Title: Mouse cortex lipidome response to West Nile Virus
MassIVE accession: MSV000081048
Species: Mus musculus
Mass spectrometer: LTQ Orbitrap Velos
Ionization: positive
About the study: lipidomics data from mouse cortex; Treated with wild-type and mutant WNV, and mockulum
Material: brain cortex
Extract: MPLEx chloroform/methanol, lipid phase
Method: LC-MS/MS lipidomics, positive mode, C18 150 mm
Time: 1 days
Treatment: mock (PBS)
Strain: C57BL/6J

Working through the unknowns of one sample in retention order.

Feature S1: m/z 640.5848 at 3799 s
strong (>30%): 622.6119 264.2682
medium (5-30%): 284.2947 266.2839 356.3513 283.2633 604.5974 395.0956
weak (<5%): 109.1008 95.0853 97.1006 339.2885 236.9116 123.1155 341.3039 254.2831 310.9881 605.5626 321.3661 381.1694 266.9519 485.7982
Ion formula probably C39H78NO5+. Confidence 0.81.

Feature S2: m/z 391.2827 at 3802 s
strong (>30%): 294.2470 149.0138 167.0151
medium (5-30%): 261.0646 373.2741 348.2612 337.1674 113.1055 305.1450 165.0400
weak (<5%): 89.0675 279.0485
Ion formula probably C24H39O4+. Some main peaks are unassigned, so the spectrum may be mixed.

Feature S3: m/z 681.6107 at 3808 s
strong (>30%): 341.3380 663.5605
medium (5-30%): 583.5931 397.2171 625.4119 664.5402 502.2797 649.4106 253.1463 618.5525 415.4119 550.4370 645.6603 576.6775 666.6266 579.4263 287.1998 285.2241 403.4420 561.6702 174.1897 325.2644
Ion formula probably C41H81N2O5+. A better scan would help confirm this. Some main peaks are unassigned, so the spectrum may be mixed.

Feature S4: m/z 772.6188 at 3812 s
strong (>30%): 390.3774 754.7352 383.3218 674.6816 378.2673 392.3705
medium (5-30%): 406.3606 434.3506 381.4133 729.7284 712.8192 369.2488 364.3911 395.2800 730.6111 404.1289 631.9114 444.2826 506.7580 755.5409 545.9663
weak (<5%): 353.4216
Ion formula probably C44H87NO7P+. Some main peaks are unassigned, so the spectrum may be mixed.

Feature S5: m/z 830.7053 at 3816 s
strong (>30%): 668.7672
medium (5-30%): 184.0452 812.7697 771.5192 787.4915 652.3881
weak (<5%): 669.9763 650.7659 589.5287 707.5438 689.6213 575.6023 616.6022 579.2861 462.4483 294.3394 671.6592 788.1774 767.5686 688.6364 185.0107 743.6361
Ion formula probably C48H96NO9+. A better scan would help confirm this. Some main peaks are unassigned, so the spectrum may be mixed.

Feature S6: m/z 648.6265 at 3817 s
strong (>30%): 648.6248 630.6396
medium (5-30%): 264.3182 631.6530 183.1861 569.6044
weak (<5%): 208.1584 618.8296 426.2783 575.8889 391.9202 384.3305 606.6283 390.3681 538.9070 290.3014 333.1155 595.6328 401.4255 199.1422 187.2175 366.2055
Composition C42H82NO3+; not identified further. A better scan would help confirm this.

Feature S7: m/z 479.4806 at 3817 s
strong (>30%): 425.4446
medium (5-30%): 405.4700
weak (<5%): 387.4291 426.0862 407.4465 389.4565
Ion formula probably C32H63O2+. A better scan would help confirm this.

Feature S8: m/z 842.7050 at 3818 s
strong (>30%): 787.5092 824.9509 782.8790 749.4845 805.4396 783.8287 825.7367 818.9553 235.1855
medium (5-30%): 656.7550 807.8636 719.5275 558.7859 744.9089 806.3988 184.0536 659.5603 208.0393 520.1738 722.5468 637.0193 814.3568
Ion formula probably C49H96NO9+. Another ion of the same compound would help confirm this.

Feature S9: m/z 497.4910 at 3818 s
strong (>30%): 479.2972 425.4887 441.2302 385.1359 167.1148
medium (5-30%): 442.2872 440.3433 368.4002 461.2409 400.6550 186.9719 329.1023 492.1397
Ion formula probably C32H65O3+. A better scan would help confirm this.

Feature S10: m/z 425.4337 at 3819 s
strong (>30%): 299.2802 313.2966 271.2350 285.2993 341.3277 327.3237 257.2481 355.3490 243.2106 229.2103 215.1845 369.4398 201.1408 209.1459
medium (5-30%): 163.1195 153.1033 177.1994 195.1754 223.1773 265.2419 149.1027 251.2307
Ion formula probably C28H57O2+. Some main peaks are unassigned, so the spectrum may be mixed.

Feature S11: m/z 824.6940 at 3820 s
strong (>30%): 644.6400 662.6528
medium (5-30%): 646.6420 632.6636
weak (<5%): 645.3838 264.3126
Composition C49H94NO8+; not identified further. A better scan would help confirm this.

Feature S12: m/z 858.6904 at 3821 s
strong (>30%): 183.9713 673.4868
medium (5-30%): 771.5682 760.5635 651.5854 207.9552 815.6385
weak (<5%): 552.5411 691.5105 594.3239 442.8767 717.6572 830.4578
Ion formula probably C49H97NO8P+. A better scan would help confirm this. Some main peaks are unassigned, so the spectrum may be mixed.

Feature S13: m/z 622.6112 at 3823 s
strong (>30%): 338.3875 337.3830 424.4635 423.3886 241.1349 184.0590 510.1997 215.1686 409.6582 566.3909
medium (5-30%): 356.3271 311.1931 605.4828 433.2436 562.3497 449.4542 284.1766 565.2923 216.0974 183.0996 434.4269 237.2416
Ion formula probably C40H80NO3+.

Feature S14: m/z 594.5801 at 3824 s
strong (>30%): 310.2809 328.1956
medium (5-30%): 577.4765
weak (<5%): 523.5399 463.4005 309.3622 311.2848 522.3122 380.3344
Ion formula probably C38H76NO3+. A better scan would help confirm this. Some main peaks are unassigned, so the spectrum may be mixed.

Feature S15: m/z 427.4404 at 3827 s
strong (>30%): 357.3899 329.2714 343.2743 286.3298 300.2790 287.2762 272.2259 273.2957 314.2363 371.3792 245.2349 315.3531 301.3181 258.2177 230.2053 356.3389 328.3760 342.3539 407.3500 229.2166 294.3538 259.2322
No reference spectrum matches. No confident formula. Mass differences fit C4H8 to 371.3792.

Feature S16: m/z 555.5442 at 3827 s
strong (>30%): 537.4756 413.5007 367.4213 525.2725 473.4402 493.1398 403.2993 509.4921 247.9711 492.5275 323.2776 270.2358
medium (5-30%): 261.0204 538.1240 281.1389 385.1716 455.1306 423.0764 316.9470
Ion formula probably C34H71N2O3+. Another ion of the same compound would help confirm this.

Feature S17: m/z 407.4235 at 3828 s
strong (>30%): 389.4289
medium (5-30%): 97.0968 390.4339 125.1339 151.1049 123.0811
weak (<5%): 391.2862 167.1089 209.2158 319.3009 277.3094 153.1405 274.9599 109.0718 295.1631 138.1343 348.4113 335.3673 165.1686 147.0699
Composition C28H55O+; not identified further. A better scan would help confirm this. Some main peaks are unassigned, so the spectrum may be mixed.

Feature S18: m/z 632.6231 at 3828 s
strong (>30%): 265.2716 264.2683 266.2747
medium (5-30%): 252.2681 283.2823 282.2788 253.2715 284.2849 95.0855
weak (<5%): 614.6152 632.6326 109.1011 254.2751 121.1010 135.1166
Ion formula probably C42H80NO2+. What was isolated is the M+2 isotope of that ion.

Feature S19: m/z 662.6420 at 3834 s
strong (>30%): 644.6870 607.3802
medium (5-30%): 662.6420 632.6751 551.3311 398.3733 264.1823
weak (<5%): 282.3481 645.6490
Composition C43H84NO3+; not identified further. A better scan would help confirm this. Some main peaks are unassigned, so the spectrum may be mixed.

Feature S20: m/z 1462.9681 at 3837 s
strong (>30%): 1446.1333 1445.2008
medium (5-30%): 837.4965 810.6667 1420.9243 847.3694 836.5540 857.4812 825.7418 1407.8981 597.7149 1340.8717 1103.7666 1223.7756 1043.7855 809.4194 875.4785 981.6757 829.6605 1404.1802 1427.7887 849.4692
Ion formula probably C81H142NO17P2+. Some main peaks are unassigned, so the spectrum may be mixed.

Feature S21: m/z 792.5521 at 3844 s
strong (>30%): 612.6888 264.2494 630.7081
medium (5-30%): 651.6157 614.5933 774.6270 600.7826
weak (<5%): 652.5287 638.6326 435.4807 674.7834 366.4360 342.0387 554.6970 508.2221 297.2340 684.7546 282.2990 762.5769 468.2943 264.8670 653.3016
Composition C45H79NO8P+; not identified further. A better scan would help confirm this. Some main peaks are unassigned, so the spectrum may be mixed.

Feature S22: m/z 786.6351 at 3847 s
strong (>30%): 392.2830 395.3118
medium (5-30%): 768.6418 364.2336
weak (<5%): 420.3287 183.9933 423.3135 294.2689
Composition C45H89NO7P+; not identified further. A better scan would help confirm this. Confidence 0.98.
